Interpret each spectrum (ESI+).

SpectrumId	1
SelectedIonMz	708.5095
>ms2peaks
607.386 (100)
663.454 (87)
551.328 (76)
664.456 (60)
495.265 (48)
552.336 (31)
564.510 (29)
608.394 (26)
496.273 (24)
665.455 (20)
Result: Mass differences fit C2H7N to 663.454. Ranked ion formulas (unconfirmed): C37H76NO7P2+ 0.18. Retention time: 601 s.

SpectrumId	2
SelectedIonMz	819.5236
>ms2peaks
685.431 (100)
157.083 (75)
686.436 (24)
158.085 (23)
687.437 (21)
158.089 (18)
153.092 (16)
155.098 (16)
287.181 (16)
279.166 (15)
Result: Small ions: 153.092 C9H13O2+. Retention time: 582 s.

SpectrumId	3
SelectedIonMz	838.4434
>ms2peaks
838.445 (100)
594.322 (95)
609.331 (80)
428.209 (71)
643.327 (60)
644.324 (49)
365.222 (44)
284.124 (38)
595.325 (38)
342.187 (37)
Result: C41H60N9O10+; most likely C41H59N9O10 as [M+H]+. No structure assigned. This scan alone may not settle the call. Retention time: 229 s.
Chance of each structure for C41H59N9O10 [M+H]+: CCC(C)C(NC(=O)C1CCCN1C(=O)CNC(=O)C1CCCN1C(=O)C(Cc1ccccc1)NC(=O)C1CCCN1)C(=O)N1CCCC1C(=O)NC(CC(N)=O)C(=O)O, p=42%; CC(C)CC(NC(=O)C1CCCN1C(=O)CNC(=O)C1CCCN1C(=O)C(Cc1ccccc1)NC(=O)C1CCCN1)C(=O)N1CCCC1C(=O)NC(CC(N)=O)C(=O)O (in silico), p=4%; something else, p=54%

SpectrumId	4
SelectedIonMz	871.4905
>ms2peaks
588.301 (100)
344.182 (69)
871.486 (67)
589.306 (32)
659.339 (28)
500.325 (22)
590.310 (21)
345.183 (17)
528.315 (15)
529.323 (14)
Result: C43H67N8O11+; most likely C43H66N8O11 as [M+H]+. No structure assigned. Retention time: 252 s.

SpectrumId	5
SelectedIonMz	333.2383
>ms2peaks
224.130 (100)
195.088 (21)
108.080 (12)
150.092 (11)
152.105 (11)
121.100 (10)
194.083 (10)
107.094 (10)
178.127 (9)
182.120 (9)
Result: No annotation. Retention time: 508 s.

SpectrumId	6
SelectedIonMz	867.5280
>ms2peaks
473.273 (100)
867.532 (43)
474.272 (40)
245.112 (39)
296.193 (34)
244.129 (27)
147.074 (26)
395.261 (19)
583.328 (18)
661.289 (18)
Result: Ion formula probably C45H71N8O9+. This scan alone may not settle the call. Retention time: 280 s.
Peak formulas, by exact mass: 296.193: C10H26N5O5+; 867.532: C45H71N8O9+ precursor

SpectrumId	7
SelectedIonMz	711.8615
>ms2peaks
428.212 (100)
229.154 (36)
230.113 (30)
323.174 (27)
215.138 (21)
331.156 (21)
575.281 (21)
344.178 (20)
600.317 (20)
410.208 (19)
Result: No confident match or formula. Retention time: 256 s.

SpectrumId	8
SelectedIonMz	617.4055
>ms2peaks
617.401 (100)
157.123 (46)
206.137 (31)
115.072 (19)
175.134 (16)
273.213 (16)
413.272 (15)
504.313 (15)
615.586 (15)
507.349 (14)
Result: Small ions: 157.123 C9H17O2+. Retention time: 593 s.

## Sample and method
Study organism: Homo sapiens
Mass spectrometer: maXis
Preparation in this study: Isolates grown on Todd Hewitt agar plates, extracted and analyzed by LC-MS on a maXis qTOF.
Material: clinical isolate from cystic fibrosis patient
Medium: Todd Hewitt agar
Dataset: CF Strains Todd Hewitt Agar
